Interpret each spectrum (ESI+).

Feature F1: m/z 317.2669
95.0857:100 <C7H11+>;57.0706:73 <C4H9+>;81.0703:61 <C6H9+>;71.0861:50 <C5H11+>;109.1012:45 <C8H13+>;67.0547:40 <C5H7+>;69.0704:39 <C5H9+>;83.0858:33 <C6H11+>;299.2577:27 <C18H35O3+ (H2O lost)>;85.1017:26 <C6H13+>;123.1164:20 <C9H15+>;97.1014:11 <C7H13+>;55.0548:11 <C4H7+>;300.2598:9;243.2320:8 <C15H31O2+ (C3H6O2 lost)>;208.9174:7;69.9308:5
Result: A weak lead: MG 15:0, C18H36O4, [M+H]+. tR 10.8 min.

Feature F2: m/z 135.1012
73.0653:100 <C4H9O+ from *CCOCC>;89.0600:21 <C4H9O2+ (C2H6O lost)>;69.0340:19 <C4H5O+ (C2H10O2 lost)>;57.0342:9 <C3H5O+ (C3H10O2 lost)>;99.0443:3;135.1015:3 <precursor>;59.0498:3;117.0913:3;71.0496:3;73.0289:3;74.0688:2;117.0726:2;71.0132:1;114.0916:1;117.0549:1;95.0495:1
Result: Likely 2-(2-Ethoxyethoxy)ethanol, CCOCCOCCO (C6H14O3, [M+H]+). tR 10.8 min.
Possible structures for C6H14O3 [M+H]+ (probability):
- 77% 2-(2-Ethoxyethoxy)ethanol, CCOCCOCCO
- 23% other

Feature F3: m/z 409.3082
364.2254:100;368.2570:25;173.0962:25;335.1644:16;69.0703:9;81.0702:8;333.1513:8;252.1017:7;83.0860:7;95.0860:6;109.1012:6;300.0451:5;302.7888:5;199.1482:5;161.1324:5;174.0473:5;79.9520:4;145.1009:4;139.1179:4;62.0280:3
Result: Composition C28H41O2+; not identified further. A better scan would help confirm this. Much of the strong signal is not assigned to this ion. tR 10.8 min.

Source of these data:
Organisms in the study include: Bacteria, Fungi
Acquired on: Q Exactive Plus
Preparation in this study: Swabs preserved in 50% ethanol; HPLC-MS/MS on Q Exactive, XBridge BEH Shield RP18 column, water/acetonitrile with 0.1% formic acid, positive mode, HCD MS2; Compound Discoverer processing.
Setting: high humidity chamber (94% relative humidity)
Material: building material coupon swab
Title: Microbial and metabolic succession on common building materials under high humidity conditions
